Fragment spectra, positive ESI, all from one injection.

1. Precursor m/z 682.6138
(123.1173,35) (133.1014,29) (135.1151,87) (147.1148,49) (149.1334,38) (151.1477,26) (161.1337,52) (175.1500,25)
(219.2100,23) (243.2095,29) (295.2222,24) (297.2416,99) [C18H33O3+] (367.3349,132) [C27H43+] (369.3502,999) [C27H45+] (369.3831,20) (370.3530,46)
(385.3354,25) (385.3521,57) (665.5826,47) [C45H77O3+ (loss of NH3)] (682.6150,256) [precursor]
ID: Probably CE 18:2;O, C45H76O3, as [M+NH4]+. RT = 9.9 min

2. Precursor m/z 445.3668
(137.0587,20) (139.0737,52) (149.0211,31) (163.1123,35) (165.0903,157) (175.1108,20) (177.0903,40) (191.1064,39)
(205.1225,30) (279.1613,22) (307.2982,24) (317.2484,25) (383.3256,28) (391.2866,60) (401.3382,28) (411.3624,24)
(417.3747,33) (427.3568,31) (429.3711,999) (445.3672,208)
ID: The ion is C29H49O3+. A better scan would help confirm this. RT = 11.3 min

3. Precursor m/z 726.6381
(147.1161,13) (301.2149,14) (319.2267,15) (337.2354,13) (369.3512,599) [C27H45+] (370.3570,17) (478.3849,20) (579.5327,115) [C37H71O4+ (loss of C10H13N)]
(645.4427,106) (645.5527,23) (658.6070,227) (687.5706,29) (694.5405,18) (694.6793,35) (722.6064,105) (726.6367,999) [precursor]
ID: Tentatively the lipid CE 20:2;O2 (C47H80O4, [M+NH4]+). RT = 8.8 min

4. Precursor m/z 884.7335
(259.2049,56) [C18H27O+] (369.3498,129) [C27H45+] (545.4547,40) (547.4697,213) [C35H63O4+] (549.4841,161) [C35H65O4+] (569.4553,77) [C37H61O4+] (571.4703,87) [C37H63O4+] (573.4841,71) [C37H65O4+]
(575.5009,152) [C37H67O4+] (579.5306,41) [C37H71O4+] (587.4645,36) (593.4539,60) (595.4714,53) [C39H63O4+] (597.4853,133) [C39H65O4+] (645.4397,45) (658.6062,106)
(722.6052,55) [C47H80NO4+ (loss of C8H18O3)] (726.5461,38) (726.6348,805) (750.5496,39) (750.6356,190) (780.5505,185) (780.6796,173) (825.6932,999) [C53H93O6+ (loss of C2H5NO)]
(849.6938,839) [C55H93O6+ (loss of H2O + NH3)] (860.7292,351) (867.7106,43) [C55H95O7+ (loss of NH3)] (884.7274,840) [precursor]
ID: Ion formula probably C55H98NO7+. A better scan would help confirm this. RT = 8.8 min

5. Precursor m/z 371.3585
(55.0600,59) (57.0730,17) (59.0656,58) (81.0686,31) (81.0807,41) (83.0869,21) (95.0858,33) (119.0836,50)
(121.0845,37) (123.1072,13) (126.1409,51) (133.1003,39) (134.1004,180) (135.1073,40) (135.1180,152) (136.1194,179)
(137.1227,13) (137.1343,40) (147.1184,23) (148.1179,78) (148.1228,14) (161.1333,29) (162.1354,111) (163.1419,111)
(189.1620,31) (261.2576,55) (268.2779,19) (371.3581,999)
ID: Small ions: 161.1333 C12H17+, 133.1003 C10H13+, 95.0858 C7H11+. RT = 11.4 min

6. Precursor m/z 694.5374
(59.0637,121) (369.3462,195) (579.5347,999) [C37H71O4+ (loss of C2H6KNO2)] (579.5567,63) (694.5383,46) [precursor]
ID: Ion formula probably C39H77KNO6+. This ion alone may not settle the call. RT = 9.0 min

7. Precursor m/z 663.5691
(57.0836,33) (121.0986,70) (123.1252,24) (147.1111,27) (147.1173,80) [C11H15+] (149.1337,80) (161.1280,70) (247.2435,103)
(257.2254,35) (295.2260,239) [C18H31O3+] (369.3492,999) [C27H45+] (495.2639,73) (663.5662,155) [precursor]
ID: Ion C45H75O3+, likely [M+H]+ of C45H74O3; structure open. Class: Steroids and steroid derivatives. RT = 9.9 min.
Chance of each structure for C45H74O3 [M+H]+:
- CCCCCc1oc(CCCCCCC(=O)OC2CCC3(C)C(=CCC4C3CCC3(C)C(C(C)CCCC(C)C)CCC43)C2)c(C)c1C (0.14)
- other (0.86)

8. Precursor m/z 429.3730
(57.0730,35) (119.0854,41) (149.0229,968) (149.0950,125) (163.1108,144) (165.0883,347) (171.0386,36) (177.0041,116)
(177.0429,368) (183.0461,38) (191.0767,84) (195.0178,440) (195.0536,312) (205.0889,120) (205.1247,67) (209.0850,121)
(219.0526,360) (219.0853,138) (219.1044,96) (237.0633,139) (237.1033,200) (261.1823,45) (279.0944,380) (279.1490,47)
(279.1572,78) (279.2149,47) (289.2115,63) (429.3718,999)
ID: Ion formula probably C29H49O2+. A better scan would help confirm this. Much of the strong signal is not assigned to this ion. RT = 9.8 min

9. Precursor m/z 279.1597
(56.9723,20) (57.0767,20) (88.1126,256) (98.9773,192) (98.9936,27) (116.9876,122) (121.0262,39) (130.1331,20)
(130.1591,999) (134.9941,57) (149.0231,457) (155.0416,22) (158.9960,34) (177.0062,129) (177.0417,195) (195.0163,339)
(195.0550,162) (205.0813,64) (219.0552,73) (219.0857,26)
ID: Ion formula probably C16H23O4+. Much of the strong signal is not assigned to this ion. RT = 11.3 min

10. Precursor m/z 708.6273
(147.1163,25) (161.1316,24) (277.2157,26) (295.2265,96) [C18H31O3+] (305.2480,24) (319.2244,29) (367.3351,119) [C27H43+] (369.3519,999) [C27H45+]
(370.3550,29) (647.5696,23) (663.5676,37) (671.5727,32) (673.5912,190) [C47H77O2+ (loss of H2O + NH3)] (687.5672,741) (703.5464,91) (703.6943,43)
(706.6078,29) (708.6269,777) [precursor]
ID: [M+NH4]+ of C47H78O3; a weak lead is CCCc1oc(CCCCCCCCCCC(=O)OC2CCC3(C)C(=CCC4C3CCC3(C)C(C(C)CCCC(C)C)CCC43)C2)c(C)c1C or something close to it. Class: Steroids and steroid derivatives. RT = 9.4 min

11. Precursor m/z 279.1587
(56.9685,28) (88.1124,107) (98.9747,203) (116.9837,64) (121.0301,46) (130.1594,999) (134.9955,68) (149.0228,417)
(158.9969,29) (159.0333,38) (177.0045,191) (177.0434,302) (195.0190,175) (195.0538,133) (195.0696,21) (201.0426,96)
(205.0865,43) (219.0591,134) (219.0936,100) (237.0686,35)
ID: Ion formula probably C16H23O4+. Much of the strong signal is not assigned to this ion. RT = 9.6 min

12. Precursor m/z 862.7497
(261.2200,71) [C18H29O+] (369.3489,33) (545.4548,56) [C35H61O4+] (549.4852,206) [C35H65O4+] (571.4699,106) (573.4854,70) [C37H65O4+] (599.5003,84) (669.5546,23)
(709.5501,193) (732.6209,88) (745.6210,138) [C46H83NO6+•] (751.6763,21) (751.7610,51) (774.6644,144) [C48H88NO6+ (loss of C5H12O)] (809.6976,78) [C53H93O5+ (loss of 2 H2O + NH3)] (827.7093,999) [C53H95O6+ (loss of H2O + NH3)]
(862.7464,435) [precursor]
ID: Ion C53H100NO7+, likely [M+NH4]+ of C53H96O7; structure open. RT = 9.0 min

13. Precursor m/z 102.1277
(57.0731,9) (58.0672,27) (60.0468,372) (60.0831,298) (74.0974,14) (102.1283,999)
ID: Ion formula probably C6H16N+. RT = 11.3 min

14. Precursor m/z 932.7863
(277.2154,44) [C18H29O2+] (491.3722,91) [C30H51O5+] (493.3886,20) (533.4167,25) [C33H57O5+] (571.4673,26) (573.4827,29) (575.5042,36) [C37H67O4+] (577.5158,187) [C37H69O4+]
(589.4781,137) [C37H65O5+] (595.4721,29) (597.4867,48) (603.5333,135) [C39H71O4+] (613.4852,24) (615.4958,537) [C39H67O5+] (617.5098,20) (747.6128,98) [C46H83O7+ (loss of C11H23NO)]
(773.6258,156) [C48H85O7+ (loss of C9H21NO)] (851.7092,496) [C55H95O6+ (loss of C2H11NO2)] (852.6855,46) (853.7236,32) [C55H97O6+ (loss of C2H9NO2)] (871.7350,174) [C55H99O7+ (loss of C2H7NO)] (878.6970,284) (879.7447,40) [C57H99O6+ (loss of 2 H2O + NH3)] (886.7454,210) [C55H100NO7+ (loss of C2H6O)]
(897.7538,258) [C57H101O7+ (loss of H2O + NH3)] (906.6793,57) (906.7707,628) [C55H104NO8+ (loss of C2H2)] (932.7879,999) [precursor]
ID: Ion formula probably C57H106NO8+. A better scan would help confirm this. RT = 8.9 min

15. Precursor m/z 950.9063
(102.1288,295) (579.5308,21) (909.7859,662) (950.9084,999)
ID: The ion is C60H120NO6+. A better scan would help confirm this. RT = 10.9 min

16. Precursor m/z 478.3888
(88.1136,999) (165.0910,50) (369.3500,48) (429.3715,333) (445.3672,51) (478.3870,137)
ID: Ion formula probably C29H52NO4+. Much of the strong signal is not assigned to this ion. RT = 11.1 min

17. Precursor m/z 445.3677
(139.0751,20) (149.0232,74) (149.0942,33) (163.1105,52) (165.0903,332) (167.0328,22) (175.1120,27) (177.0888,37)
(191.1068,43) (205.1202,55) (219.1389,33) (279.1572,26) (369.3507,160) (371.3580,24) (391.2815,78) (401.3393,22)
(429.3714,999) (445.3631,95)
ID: The ion is C29H49O3+. A better scan would help confirm this. RT = 11.1 min

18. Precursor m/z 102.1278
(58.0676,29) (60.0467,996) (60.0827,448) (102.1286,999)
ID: Ion formula probably C6H16N+. Much of the strong signal is not assigned to this ion. RT = 8.9 min

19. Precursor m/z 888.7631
(571.4720,41) [C37H63O4+] (573.4871,36) (575.5035,67) [C37H67O4+] (577.5187,40) [C37H69O4+] (597.4879,117) (599.5019,24) (685.5521,28) (686.6389,28)
(835.7158,29) (853.7246,999) [C55H97O6+ (loss of H2O + NH3)] (888.7628,409) [precursor]
ID: Ion C55H102NO7+, likely [M+NH4]+ of C55H98O7; structure open. RT = 9.1 min

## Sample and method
Organism: Homo sapiens
Study design: Human plasma lipidomics after dietary interventions: a saturated versus monounsaturated fat diet for 4 weeks, or overfeeding for 2 weeks. Runs are mostly individual plasma samples plus reference pooled samples.
Material: plasma
Study: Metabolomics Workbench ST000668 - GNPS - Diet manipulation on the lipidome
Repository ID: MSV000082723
